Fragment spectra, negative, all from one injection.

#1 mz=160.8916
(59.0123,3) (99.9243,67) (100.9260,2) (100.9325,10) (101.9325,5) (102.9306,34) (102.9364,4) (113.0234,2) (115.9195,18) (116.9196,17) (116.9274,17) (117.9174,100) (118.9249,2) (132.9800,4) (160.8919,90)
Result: Reads as inorganic or metal-containing ion. Confidence 0.80. The spectrum may be mixed. RT 24.6 min. CE 21.5.

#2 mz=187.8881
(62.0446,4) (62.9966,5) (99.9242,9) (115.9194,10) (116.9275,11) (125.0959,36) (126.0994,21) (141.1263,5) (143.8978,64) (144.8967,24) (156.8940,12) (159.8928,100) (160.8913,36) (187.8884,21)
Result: Reads as inorganic or metal-containing ion. Confidence 0.80. RT 24.6 min. CE 21.5.

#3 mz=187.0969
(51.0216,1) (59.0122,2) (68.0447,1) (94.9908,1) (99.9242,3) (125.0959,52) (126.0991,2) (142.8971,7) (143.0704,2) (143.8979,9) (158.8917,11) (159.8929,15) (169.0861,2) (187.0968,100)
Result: Reads as inorganic or metal-containing ion. A better scan would help confirm this. Confidence 0.78. RT 24.6 min. CE 21.5.

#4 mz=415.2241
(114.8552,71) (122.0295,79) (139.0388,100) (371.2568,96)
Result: Tentative composition C23H31N2O5-. Much of the strong signal is not assigned to this ion. RT 24.6 min. CE 21.5.

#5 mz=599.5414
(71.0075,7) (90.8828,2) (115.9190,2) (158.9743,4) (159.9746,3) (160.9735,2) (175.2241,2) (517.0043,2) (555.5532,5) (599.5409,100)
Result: Reads as inorganic or metal-containing ion. Confidence 0.65. RT 24.7 min. CE 21.5.

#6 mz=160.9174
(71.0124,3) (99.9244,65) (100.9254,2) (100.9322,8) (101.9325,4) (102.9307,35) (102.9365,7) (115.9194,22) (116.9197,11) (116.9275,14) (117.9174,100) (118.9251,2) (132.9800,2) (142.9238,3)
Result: Reads as inorganic or metal-containing ion. Confidence 0.80. The spectrum may be mixed. RT 24.7 min. CE 21.5.

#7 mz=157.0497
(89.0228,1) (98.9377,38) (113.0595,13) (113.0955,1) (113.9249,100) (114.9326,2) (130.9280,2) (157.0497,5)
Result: Reads as inorganic or metal-containing ion. Confidence 0.80. The spectrum may be mixed. RT 24.7 min. CE 21.5.

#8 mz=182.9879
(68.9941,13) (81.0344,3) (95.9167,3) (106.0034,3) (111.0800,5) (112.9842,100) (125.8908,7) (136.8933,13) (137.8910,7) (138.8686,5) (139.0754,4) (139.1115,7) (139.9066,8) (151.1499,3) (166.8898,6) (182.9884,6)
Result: Reads as inorganic or metal-containing ion. Confidence 0.80. The spectrum may be mixed. RT 24.7 min. CE 21.5.

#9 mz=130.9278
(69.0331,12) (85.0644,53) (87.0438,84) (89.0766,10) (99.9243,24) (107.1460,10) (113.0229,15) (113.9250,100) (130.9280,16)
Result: Reads as inorganic or metal-containing ion. Confidence 0.80. The spectrum may be mixed. RT 24.7 min. CE 21.5.

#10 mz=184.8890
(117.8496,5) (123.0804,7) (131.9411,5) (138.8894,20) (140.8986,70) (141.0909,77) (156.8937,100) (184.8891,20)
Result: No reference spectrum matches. No confident formula. Precursor loses CO to 156.8937, CO2 to 140.8986. The spectrum may be mixed. RT 24.7 min. CE 21.5.

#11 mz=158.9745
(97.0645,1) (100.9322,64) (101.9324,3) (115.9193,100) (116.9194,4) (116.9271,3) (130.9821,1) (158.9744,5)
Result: Reads as inorganic or metal-containing ion. Confidence 0.80. RT 24.7 min. CE 21.5.

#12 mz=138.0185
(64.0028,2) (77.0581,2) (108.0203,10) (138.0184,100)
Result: Reads as inorganic or metal-containing ion. A better scan would help confirm this. Confidence 0.78. RT 24.7 min. CE 21.5.

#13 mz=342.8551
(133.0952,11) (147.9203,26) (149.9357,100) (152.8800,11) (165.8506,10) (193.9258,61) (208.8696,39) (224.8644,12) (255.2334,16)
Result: Reads as inorganic or metal-containing ion. Confidence 0.80. RT 24.7 min. CE 21.5.

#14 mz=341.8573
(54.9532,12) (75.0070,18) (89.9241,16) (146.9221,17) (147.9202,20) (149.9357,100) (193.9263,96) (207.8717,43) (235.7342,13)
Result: Reads as inorganic or metal-containing ion. Confidence 0.80. RT 24.7 min. CE 21.5.

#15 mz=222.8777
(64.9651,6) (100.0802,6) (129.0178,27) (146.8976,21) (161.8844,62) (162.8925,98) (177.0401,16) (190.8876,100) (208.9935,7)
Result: Reads as inorganic or metal-containing ion. Confidence 0.80. RT 24.7 min. CE 21.5.

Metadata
Sample origin: Solanum lycopersicum
Instrument: Thermo Q Exactive Plus Orbitrap
Preparation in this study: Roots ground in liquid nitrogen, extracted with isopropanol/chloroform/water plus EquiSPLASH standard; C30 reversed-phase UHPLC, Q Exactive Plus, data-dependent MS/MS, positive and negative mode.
Sample: treatment: hypoxia (48 h waterlogging); extract: isopropanol/chloroform/methanol lipid extraction; material: roots; strain: Moneymaker; method: C30 reversed phase, negative mode
Dataset: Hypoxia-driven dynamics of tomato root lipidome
